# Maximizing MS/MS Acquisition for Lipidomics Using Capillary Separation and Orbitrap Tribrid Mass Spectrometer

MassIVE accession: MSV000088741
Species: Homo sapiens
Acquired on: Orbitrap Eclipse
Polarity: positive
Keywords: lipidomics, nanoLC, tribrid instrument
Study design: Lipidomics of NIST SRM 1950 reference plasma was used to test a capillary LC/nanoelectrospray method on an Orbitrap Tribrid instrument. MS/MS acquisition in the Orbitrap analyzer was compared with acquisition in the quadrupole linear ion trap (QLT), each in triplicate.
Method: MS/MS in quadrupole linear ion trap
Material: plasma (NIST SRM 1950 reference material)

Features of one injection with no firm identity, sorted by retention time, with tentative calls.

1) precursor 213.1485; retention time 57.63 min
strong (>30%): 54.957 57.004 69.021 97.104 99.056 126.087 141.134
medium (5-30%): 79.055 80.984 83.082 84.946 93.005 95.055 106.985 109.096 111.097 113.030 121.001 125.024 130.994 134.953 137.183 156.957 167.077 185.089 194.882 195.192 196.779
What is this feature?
Ion formula probably C12H21O3+. The call may need more than this one scan. Some main peaks are unassigned, so the spectrum may be mixed.

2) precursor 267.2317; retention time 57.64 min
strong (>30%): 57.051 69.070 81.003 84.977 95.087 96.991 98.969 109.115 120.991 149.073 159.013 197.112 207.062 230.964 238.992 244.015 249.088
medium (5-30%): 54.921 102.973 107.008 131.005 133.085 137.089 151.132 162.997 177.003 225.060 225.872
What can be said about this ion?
Ion formula probably C17H31O2+. Some main peaks are unassigned, so the spectrum may be mixed.

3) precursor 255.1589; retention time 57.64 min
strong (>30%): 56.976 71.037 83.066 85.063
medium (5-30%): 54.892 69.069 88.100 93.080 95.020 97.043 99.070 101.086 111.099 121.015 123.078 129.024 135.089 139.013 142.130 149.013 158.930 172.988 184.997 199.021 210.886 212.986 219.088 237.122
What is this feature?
No confident match or formula.
